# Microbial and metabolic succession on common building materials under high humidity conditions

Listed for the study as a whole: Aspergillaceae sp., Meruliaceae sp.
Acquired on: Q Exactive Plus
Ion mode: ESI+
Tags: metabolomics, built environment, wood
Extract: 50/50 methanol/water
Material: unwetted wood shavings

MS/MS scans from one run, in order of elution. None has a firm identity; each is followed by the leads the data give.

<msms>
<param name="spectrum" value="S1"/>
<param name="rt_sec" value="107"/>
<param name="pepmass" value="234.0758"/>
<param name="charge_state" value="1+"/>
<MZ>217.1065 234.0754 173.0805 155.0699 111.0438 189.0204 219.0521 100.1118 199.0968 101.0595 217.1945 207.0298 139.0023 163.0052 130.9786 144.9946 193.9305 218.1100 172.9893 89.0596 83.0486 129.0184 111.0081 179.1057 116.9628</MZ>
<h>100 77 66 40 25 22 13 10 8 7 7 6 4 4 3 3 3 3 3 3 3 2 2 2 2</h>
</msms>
Ion C12H12NO4+, likely [M+H]+ of C12H11NO4; structure open. Much of the strong signal is not assigned to this ion.

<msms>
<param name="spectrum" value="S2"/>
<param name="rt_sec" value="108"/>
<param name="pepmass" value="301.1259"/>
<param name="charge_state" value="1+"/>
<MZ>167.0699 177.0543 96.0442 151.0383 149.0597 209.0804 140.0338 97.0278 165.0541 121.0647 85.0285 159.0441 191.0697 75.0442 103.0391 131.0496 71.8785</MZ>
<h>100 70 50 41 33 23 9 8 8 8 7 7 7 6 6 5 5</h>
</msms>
By mass alone: 140.0338 C6H6NO3+, 103.0391 C4H7O3+, 85.0285 C4H5O2+, 75.0442 C3H7O2+.

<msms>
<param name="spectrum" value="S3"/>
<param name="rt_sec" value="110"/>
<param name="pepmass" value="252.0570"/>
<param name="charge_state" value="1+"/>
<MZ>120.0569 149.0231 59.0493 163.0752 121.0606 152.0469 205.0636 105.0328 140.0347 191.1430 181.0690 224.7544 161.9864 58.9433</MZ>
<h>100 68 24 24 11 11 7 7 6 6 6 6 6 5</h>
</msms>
Unassigned.

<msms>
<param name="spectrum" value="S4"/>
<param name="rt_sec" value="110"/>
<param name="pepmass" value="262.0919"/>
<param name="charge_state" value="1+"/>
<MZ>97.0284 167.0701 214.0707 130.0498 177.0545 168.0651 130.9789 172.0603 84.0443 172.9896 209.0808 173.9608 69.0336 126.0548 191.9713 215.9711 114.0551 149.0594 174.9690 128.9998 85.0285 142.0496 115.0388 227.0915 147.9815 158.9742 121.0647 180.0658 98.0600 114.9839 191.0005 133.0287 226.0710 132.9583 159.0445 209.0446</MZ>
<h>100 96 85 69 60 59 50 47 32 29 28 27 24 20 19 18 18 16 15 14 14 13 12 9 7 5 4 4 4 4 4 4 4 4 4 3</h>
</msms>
Tentative composition C10H16NO7+. (p = 0.68).
Fragment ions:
  214.0707: C9H12NO5+ (CH4O2 lost)
  180.0658: C9H10NO3+ (CH6O4 lost)
  172.0603: C7H10NO4+ (C3H6O3 lost)
  168.0651: C8H10NO3+ (C2H6O4 lost)
  167.0701: C9H11O3+ (CH5NO4 lost)
  149.0594: C9H9O2+ (CH7NO5 lost)
  142.0496: C6H8NO3+ (C4H8O4 lost)
  130.0498: C5H8NO3+ (C5H8O4 lost)
  126.0548: C6H8NO2+ (C4H8O5 lost)
  121.0647: C8H9O+ (C2H7NO6 lost)
  115.0388: C5H7O3+ (C5H9NO4 lost)
  114.0551: C5H8NO2+ (C5H8O5 lost)
  98.0600: C5H8NO+ (C5H8O6 lost)
  97.0284: C5H5O2+ (C5H11NO5 lost)
  85.0285: C4H5O2+ (C6H11NO5 lost)
  84.0443: C4H6NO+ (C6H10O6 lost)
  69.0336: C4H5O+ (C6H11NO6 lost)

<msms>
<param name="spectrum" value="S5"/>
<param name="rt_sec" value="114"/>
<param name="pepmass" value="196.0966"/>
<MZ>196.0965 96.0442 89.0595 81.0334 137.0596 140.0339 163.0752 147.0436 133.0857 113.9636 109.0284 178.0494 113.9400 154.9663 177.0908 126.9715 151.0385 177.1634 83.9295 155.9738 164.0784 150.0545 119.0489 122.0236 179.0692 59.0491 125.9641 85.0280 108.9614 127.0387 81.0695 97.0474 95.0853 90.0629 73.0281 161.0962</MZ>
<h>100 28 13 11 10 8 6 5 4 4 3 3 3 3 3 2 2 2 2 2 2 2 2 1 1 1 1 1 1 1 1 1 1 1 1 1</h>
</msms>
Ion C10H14NO3+, likely [M+H]+ of C10H13NO3; structure open. (p = 0.77).
Fragment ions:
  196.0965: C10H14NO3+ precursor
  179.0692: C10H11O3+ (NH3 lost)
  151.0385: C8H7O3+ (C2H7N lost)
  150.0545: C8H8NO2+ (C2H6O lost)
  147.0436: C9H7O2+ (CH7NO lost)
  140.0339: C6H6NO3+ (C4H8 lost)
  137.0596: C8H9O2+ (C2H5NO lost)
  122.0236: C6H4NO2+ (C4H10O lost)
  119.0489: C8H7O+ (C2H7NO2 lost)
  109.0284: C6H5O2+ (C4H9NO lost)
  96.0442: C5H6NO+ (C5H8O2 lost)
  89.0595: C4H9O2+ (C6H5NO lost)
  85.0280: C4H5O2+ (C6H9NO lost)
  81.0334: C5H5O+ (C5H9NO2 lost)
  59.0491: C3H7O+ (C7H7NO2 lost)

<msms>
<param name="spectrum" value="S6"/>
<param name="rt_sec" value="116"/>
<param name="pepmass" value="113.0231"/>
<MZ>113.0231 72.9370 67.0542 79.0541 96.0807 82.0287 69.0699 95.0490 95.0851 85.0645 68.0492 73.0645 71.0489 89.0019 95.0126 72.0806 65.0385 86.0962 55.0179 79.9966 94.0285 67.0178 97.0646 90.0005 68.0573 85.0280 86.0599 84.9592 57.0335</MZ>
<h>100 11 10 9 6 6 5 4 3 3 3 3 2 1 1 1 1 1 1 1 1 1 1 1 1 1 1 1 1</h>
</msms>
Ion C5H5O3+, likely [M+H]+ of C5H4O3; structure open.

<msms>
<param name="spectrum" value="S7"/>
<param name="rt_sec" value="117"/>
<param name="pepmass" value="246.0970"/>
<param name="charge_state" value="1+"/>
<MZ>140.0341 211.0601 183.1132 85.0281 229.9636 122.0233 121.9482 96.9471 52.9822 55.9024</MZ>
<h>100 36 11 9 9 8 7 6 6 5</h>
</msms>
Tentative composition C10H16NO6+. (p = 0.52).
Fragment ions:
  211.0601: C10H11O5+ (H2O + NH3 lost)
  140.0341: C6H6NO3+ (C4H10O3 lost)
  122.0233: C6H4NO2+ (C4H12O4 lost)
  85.0281: C4H5O2+ (C6H11NO4 lost)
Ranked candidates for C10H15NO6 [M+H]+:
  11% COC(=O)CC(=O)NCC1(C(=O)OC)COC1
  89% something else

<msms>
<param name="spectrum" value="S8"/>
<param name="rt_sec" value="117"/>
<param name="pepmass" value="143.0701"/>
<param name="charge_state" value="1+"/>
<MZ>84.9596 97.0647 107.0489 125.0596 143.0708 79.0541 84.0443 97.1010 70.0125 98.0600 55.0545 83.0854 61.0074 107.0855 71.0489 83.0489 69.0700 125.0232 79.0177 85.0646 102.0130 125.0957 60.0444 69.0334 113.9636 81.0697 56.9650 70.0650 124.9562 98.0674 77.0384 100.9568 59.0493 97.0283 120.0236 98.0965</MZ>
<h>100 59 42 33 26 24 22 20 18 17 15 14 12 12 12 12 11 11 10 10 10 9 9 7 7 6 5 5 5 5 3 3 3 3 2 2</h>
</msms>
Ion C7H11O3+, likely [M+H]+ of C7H10O3; structure open. (p = 0.72).
Fragment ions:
  143.0708: C7H11O3+ precursor
  125.0596: C7H9O2+ (H2O lost)
  107.0489: C7H7O+ (2 H2O lost)
  97.0647: C6H9O+ (CH2O2 lost)
  85.0646: C5H9O+ (C2H2O2 lost)
  83.0489: C5H7O+ (C2H4O2 lost)
  81.0697: C6H9+ (CH2O3 lost)
  79.0541: C6H7+ (CH2O2 + H2O lost)
  79.0177: C5H3O+ (C2H8O2 lost)
  71.0489: C4H7O+ (C3H4O2 lost)
  69.0700: C5H9+ (C2H2O3 lost)
  69.0334: C4H5O+ (C3H6O2 lost)
  55.0545: C4H7+ (C3H4O3 lost)

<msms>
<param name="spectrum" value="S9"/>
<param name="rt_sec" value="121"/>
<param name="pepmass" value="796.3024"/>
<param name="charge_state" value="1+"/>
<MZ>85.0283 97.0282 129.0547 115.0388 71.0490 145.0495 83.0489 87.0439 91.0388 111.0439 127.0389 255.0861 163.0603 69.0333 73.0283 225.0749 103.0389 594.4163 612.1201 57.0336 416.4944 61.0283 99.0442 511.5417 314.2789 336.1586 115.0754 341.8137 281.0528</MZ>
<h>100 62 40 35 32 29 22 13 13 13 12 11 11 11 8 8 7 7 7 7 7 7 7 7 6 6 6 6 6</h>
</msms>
Ion C30H54NO23+, likely [M+NH4]+ of C30H50O23; structure open. (p = 0.86).
Fragment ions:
  336.1586: C21H22NO3+
  255.0861: C12H15O6+
  225.0749: C11H13O5+
  163.0603: C6H11O5+
  145.0495: C6H9O4+
  129.0547: C6H9O3+
  127.0389: C6H7O3+
  115.0754: C6H11O2+
  115.0388: C5H7O3+
  111.0439: C6H7O2+
  103.0389: C4H7O3+
  99.0442: C5H7O2+
  97.0282: C5H5O2+
  91.0388: C3H7O3+
  87.0439: C4H7O2+
  85.0283: C4H5O2+
  83.0489: C5H7O+
  73.0283: C3H5O2+
  71.0490: C4H7O+
  69.0333: C4H5O+
  61.0283: C2H5O2+
  57.0336: C3H5O+

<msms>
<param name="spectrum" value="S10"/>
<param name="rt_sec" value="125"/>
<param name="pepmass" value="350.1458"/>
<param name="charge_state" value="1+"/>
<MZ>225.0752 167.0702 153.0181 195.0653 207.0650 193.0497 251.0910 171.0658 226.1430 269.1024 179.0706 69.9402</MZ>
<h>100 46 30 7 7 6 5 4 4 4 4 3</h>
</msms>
Tentative composition C14H24NO9+. (p = 0.61).
Fragment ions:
  269.1024: C13H17O6+ (CH7NO3 lost)
  251.0910: C13H15O5+ (CH9NO4 lost)
  226.1430: C12H20NO3+ (C2H4O6 lost)
  225.0752: C11H13O5+ (C3H11NO4 lost)
  207.0650: C11H11O4+ (C3H13NO5 lost)
  171.0658: C8H11O4+ (C6H13NO5 lost)
  167.0702: C9H11O3+ (C5H13NO6 lost)
  153.0181: C7H5O4+ (C7H19NO5 lost)

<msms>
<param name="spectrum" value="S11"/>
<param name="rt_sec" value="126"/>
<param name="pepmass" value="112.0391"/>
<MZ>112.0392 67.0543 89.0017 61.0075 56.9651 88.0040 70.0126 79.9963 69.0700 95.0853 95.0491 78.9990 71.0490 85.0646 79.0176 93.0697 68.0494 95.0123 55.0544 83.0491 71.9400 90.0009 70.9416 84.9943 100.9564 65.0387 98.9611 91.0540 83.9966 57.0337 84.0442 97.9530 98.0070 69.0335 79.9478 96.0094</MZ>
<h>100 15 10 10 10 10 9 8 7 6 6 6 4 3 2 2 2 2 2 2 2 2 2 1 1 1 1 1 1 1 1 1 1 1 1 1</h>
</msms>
Ion C5H6NO2+, likely [M+H]+ of C5H5NO2; structure open.

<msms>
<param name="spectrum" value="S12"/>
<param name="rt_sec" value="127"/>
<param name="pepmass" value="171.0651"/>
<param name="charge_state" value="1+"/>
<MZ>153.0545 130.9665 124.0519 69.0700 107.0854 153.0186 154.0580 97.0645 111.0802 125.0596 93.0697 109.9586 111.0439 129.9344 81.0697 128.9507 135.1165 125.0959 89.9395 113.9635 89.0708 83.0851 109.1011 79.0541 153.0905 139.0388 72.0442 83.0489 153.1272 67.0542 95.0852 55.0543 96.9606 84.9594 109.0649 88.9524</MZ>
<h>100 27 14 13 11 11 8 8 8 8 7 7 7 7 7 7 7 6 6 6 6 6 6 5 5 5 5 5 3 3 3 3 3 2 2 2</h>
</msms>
Ion C8H11O4+, likely [M+H]+ of C8H10O4; structure open. (p = 0.82).
Fragment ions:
  153.0545: C8H9O3+ (H2O lost)
  139.0388: C7H7O3+ (CH4O lost)
  125.0596: C7H9O2+ (CH2O2 lost)
  124.0519: C7H8O2+•
  111.0439: C6H7O2+ (C2H4O2 lost)
  97.0645: C6H9O+ (C2H2O3 lost)
  93.0697: C7H9+ (CH2O4 lost)
  83.0851: C6H11+ (C2O4 lost)
  83.0489: C5H7O+ (C3H4O3 lost)
  81.0697: C6H9+ (C2H2O4 lost)
  79.0541: C6H7+ (C2H4O4 lost)
  69.0700: C5H9+ (C3H2O4 lost)

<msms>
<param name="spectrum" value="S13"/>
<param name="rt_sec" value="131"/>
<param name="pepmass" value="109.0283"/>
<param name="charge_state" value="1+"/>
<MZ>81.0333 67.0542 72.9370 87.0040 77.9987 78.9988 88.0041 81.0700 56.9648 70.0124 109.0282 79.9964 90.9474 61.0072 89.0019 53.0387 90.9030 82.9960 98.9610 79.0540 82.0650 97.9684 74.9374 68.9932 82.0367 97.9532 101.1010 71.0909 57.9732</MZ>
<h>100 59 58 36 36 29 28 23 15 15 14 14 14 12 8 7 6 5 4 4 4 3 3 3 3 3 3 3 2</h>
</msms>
The ion is C6H5O2+. Much of the strong signal is not assigned to this ion.

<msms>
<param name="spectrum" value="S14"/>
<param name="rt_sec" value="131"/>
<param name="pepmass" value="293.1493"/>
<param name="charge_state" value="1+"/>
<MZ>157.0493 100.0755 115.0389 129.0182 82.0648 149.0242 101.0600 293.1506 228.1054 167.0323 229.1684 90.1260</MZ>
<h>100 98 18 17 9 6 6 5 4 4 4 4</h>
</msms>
Ion C15H21N2O4+, likely [M+H]+ of C15H20N2O4; structure open. (p = 0.75).
Fragment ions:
  293.1506: C15H21N2O4+ precursor
  157.0493: C7H9O4+ (C8H12N2 lost)
  149.0242: C8H5O3+ (C7H16N2O lost)
  129.0182: C5H5O4+ (C10H16N2 lost)
  115.0389: C5H7O3+ (C10H14N2O lost)
  101.0600: C5H9O2+ (C10H12N2O2 lost)
  100.0755: C5H10NO+ (C10H11NO3 lost)
  82.0648: C5H8N+

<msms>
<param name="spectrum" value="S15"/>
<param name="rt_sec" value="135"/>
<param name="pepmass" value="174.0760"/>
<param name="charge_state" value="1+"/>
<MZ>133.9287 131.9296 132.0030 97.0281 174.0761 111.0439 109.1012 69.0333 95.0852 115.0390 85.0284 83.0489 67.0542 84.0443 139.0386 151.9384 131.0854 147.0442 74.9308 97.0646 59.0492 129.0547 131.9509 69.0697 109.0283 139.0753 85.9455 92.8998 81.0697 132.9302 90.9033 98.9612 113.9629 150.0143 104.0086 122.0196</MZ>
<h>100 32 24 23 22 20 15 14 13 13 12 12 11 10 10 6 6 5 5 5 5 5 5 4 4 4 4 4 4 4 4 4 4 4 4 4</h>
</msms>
Tentative composition C7H12NO4+.

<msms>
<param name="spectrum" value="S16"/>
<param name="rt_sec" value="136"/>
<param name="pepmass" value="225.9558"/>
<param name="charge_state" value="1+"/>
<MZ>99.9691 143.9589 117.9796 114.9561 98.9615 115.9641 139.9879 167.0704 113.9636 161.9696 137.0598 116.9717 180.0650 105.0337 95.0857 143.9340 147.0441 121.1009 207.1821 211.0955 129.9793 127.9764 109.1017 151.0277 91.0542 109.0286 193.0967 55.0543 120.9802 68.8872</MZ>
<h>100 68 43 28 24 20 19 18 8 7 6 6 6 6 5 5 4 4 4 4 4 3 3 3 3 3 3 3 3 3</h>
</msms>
Likely inorganic or metal-containing ion. (p = 0.80)
